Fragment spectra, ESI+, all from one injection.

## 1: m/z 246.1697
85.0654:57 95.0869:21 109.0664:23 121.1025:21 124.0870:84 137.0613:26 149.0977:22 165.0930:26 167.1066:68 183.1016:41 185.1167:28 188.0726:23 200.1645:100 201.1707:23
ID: Tentative composition C12H24NO4+. Retention time: 81 s.

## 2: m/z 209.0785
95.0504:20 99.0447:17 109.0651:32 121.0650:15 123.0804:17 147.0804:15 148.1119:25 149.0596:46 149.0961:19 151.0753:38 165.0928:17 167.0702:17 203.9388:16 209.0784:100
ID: Tentative composition C9H14NaO4+. This scan alone may not settle the call. Retention time: 81 s.

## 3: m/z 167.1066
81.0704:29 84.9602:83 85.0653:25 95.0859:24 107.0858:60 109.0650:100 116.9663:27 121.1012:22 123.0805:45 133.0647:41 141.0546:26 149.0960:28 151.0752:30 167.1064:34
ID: Neutral losses: H2O to 149.0960, CH2O2 to 121.1012, C2H4O2 to 107.0858. Fragments with one fitting formula: 149.0960 C10H13O+, 123.0805 C8H11O+, 121.1012 C9H13+, 109.0650 C7H9O+, 107.0858 C8H11+, 95.0859 C7H11+, 85.0653 C5H9O+, 81.0704 C6H9+. Retention time: 80 s.

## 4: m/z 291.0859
84.0448:6 123.0441:51[C7H7O2+] 132.1018:21 136.0756:15 139.0389:100[C7H7O3+] 140.0421:9 147.0438:18[C9H7O2+] 161.0617:5 165.0543:24[C9H9O3+] 182.0810:11 207.0651:10[C11H11O4+ (loss of C4H4O2)] 247.1068:8 259.1149:30 260.1177:6
ID: Likely epicatechin, Oc1cc(O)c2c(c1)OC(c1ccc(O)c(O)c1)C(O)C2 (C15H14O6, [M+H]+). Likely class: Flavonoids. Retention time: 80 s.
Possible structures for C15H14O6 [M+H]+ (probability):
epicatechin, Oc1cc(O)c2c(c1)OC(c1ccc(O)c(O)c1)C(O)C2 0.80
Oc1cc(O)c(CC2OC2c2ccc(O)c(O)c2)c(O)c1 0.03
something else 0.17

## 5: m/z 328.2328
89.0602:83[C4H9O2+] 90.0645:5 101.0610:7 133.0859:69[C6H13O3+] 134.0903:5 145.0876:5 177.1120:22[C8H17O4+] 195.1252:5 239.1523:6 283.1747:100[C12H27O7+ (loss of C2H7N)] 284.1836:14 285.1846:6 313.1909:8 328.2357:7[C14H34NO7+ (precursor)]
ID: [M+NH4]+ of C14H30O7; best candidate, uncertain: CCOCCOCCOCCOCCOCCOCCO. Likely class: Organooxygen compounds. Retention time: 81 s.
Possible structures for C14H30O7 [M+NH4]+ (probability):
CCOCCOCCOCCOCCOCCOCCO 0.61
something else 0.39

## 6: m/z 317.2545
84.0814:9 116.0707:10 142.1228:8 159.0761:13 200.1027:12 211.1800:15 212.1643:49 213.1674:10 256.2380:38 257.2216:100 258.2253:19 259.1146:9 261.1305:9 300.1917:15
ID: Fragments with one fitting formula: 159.0761 C6H11N2O3+, 142.1228 C8H16NO+, 116.0707 C5H10NO2+, 84.0814 C5H10N+. Tentative formulas, best first: C15H33N4O3+ (score 0.20, explains 63%). Retention time: 80 s.

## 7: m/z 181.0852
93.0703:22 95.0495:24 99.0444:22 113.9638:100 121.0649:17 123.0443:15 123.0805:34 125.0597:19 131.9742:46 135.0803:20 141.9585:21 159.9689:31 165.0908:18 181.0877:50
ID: Tentative composition C10H13O3+. Retention time: 80 s.

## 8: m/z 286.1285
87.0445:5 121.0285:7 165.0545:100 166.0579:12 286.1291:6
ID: Tentative formulas, best first: C13H20NO6+ (score 0.74, explains 75%). Under C13H20NO6+: main product ions: 165.0545 C9H9O3+, 121.0285 C7H5O2+, 87.0445 C4H7O2+. Retention time: 81 s.

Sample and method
Source given for the study: environmental samples
MS platform: Q Exactive
Preparation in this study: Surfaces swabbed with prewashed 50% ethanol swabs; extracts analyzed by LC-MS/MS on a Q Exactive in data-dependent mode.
Setting: roommates apartment
Material: surface swab
Extract: 50% ethanol swab
Dataset: MS Human Habitat Group 4
Tags: Room, floor, furniture, environment
